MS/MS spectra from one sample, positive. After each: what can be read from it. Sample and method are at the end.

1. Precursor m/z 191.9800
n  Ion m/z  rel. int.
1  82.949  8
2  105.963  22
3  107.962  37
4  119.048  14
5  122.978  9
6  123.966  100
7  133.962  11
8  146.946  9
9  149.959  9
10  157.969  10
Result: No formula scored well. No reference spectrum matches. Retention 0.2 min.

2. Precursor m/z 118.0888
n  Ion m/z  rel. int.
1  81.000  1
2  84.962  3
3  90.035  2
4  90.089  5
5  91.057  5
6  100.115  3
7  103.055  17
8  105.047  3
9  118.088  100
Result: No formula scored well. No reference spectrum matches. Retention 0.4 min.

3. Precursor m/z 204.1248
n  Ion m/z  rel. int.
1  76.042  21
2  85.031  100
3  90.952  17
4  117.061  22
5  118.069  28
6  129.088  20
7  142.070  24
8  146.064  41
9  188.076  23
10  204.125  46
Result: Tentative composition C9H18NO4+. This scan alone may not settle the call. Much of the strong signal is not assigned to this ion. Retention 0.5 min.

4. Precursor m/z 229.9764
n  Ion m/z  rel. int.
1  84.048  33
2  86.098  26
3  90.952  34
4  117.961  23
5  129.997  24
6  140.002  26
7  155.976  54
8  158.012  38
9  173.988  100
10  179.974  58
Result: Neutral losses: C2H2O3 to 155.976. No formula scored well. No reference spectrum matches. Retention 0.5 min.

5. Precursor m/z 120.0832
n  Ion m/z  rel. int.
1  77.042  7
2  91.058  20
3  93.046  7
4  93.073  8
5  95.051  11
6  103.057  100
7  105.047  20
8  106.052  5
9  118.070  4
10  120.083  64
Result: Tentative composition C5H14NS+. This spectrum alone may not be enough to confirm it. (p = 0.79). Retention 0.6 min.
Peak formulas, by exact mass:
120.083 C5H14NS+ precursor
103.057 C5H11S+ (loss of NH3)
91.058 C4H11S+ (loss of CH3N)
77.042 C3H9S+ (loss of C2H5N)

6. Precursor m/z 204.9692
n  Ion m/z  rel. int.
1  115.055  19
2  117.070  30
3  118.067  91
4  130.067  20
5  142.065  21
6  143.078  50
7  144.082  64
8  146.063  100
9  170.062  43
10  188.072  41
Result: No formula scored well. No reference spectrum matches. Retention 0.6 min.

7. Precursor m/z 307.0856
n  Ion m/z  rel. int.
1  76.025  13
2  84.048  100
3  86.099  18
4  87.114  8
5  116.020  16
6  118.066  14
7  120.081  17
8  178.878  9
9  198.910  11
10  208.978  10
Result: By mass alone: 118.066 C8H8N+. No formula scored well. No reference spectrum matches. Retention 0.7 min.

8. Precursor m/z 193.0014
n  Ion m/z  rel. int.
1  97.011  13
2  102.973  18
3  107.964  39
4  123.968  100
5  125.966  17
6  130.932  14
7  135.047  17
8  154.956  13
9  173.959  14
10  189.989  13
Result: No formula scored well. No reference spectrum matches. Retention 0.8 min.

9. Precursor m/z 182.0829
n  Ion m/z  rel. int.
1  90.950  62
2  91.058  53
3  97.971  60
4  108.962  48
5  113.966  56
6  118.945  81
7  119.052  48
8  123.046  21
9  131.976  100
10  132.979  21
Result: No formula scored well. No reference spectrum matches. Retention 0.8 min.

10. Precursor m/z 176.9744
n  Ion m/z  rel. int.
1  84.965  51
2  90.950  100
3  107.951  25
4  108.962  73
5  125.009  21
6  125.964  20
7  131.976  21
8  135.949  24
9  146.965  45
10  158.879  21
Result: Neutral losses: CH2O to 146.965. No formula scored well. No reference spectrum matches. Retention 1.0 min.

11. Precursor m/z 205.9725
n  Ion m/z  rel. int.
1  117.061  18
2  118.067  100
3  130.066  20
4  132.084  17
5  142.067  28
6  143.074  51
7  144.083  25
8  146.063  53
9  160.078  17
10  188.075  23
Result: No formula scored well. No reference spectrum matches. Retention 1.2 min.

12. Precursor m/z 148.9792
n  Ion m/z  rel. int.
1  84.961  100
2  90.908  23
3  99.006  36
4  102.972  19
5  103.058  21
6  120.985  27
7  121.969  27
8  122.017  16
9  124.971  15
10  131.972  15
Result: Neutral losses: HCN to 121.969, CO to 120.985. No formula scored well. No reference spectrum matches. Retention 1.3 min.

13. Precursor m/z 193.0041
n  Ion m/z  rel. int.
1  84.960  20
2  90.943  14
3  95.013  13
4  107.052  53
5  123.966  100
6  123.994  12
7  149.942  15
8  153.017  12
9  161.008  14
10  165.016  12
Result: No formula scored well. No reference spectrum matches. Retention 1.4 min.

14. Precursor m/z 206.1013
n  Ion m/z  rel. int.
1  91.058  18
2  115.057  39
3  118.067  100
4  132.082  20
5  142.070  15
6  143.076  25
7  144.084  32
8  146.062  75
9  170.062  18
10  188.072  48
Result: By mass alone: 132.082 C9H10N+. No formula scored well. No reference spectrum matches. Retention 1.5 min.

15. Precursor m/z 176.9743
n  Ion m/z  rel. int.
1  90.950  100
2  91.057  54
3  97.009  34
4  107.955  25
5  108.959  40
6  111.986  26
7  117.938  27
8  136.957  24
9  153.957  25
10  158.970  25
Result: Neutral losses: HPO3 to 97.009. No formula scored well. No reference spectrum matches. Retention 1.6 min.

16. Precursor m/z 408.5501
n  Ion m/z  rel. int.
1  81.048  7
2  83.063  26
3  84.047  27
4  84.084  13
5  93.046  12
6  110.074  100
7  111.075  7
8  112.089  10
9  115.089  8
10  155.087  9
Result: By mass alone: 155.087 C12H11+. No formula scored well. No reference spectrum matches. Retention 2.3 min.

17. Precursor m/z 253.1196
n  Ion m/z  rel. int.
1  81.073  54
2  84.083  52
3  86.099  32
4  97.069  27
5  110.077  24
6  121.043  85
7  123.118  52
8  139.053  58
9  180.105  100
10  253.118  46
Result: Tentative composition C12H17N2O4+. This spectrum alone may not be enough to confirm it. Much of the strong signal is not assigned to this ion. Retention 2.3 min.

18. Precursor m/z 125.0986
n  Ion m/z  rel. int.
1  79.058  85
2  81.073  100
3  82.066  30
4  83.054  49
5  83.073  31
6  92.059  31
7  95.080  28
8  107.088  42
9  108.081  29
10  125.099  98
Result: Neutral losses: H2O to 107.088, C2H6O to 79.058. No formula scored well. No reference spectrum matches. Retention 2.4 min.

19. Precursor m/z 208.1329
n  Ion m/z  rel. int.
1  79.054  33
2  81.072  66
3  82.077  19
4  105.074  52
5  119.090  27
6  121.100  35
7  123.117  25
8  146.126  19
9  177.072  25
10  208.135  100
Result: Ion formula C12H18NO2+; adduct and structure open. Much of the strong signal is not assigned to this ion. Retention 2.5 min.

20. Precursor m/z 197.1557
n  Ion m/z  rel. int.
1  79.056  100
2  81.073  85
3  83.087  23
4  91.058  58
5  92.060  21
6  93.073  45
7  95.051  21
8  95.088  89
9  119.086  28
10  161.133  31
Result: No formula scored well. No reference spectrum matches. Retention 2.6 min.

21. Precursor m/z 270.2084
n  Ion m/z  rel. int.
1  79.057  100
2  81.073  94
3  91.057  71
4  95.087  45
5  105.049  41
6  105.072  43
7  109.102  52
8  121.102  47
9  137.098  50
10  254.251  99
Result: Tentative composition C15H28NO3+. This scan alone may not settle the call. Much of the strong signal is not assigned to this ion. Retention 2.7 min.

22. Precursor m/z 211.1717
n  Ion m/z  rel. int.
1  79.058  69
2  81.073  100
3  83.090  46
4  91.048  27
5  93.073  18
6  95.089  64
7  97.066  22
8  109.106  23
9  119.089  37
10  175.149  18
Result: By mass alone: 97.066 C6H9O+. No formula scored well. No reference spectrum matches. Retention 2.7 min.

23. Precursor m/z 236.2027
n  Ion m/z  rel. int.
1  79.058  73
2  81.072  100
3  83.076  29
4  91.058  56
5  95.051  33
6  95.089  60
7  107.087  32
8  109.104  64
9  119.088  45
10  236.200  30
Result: Tentative composition C15H26NO+. This spectrum alone may not be enough to confirm it. Much of the strong signal is not assigned to this ion. Retention 2.8 min.

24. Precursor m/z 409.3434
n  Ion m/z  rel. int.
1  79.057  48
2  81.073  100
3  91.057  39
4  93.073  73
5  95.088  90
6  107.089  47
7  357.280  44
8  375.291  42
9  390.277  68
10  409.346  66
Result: No formula scored well. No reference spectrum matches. Retention 2.9 min.

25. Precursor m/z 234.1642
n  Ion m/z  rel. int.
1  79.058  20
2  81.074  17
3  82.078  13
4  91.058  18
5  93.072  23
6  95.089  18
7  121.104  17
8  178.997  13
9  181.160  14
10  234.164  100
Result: No formula scored well. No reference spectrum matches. Retention 2.9 min.

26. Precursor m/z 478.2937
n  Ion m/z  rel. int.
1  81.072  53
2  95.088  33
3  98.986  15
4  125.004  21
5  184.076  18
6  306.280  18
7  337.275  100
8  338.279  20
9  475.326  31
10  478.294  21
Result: Ion formula C23H45NO7P+; adduct and structure open. Retention 3.0 min.

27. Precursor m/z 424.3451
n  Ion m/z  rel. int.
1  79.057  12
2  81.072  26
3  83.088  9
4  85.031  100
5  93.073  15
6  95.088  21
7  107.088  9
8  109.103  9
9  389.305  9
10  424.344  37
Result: Tentative composition C25H46NO4+. Much of the strong signal is not assigned to this ion. Retention 3.0 min.

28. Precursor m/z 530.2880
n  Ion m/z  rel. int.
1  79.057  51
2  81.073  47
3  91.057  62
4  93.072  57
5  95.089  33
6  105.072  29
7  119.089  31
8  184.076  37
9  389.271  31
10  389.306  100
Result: Ion formula C26H45NO8P+; adduct and structure open. Much of the strong signal is not assigned to this ion. Retention 3.1 min.

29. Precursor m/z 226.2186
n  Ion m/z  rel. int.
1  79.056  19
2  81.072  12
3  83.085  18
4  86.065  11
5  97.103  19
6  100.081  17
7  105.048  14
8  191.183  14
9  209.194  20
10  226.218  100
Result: Neutral losses: NH3 to 209.194, H2O + NH3 to 191.183. No formula scored well. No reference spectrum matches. Retention 3.2 min.

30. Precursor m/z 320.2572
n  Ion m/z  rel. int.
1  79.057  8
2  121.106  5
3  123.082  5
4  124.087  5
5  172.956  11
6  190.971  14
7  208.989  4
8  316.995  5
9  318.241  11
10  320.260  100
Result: Tentative composition C20H34NO2+. Retention 3.2 min.

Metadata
Instrument: maXis
Study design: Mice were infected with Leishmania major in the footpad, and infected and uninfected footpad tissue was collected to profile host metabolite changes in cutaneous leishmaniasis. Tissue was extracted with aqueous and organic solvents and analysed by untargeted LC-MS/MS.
Run type: pooled QC
Study: Molecular changes associated with cutaneous leishmaniasis
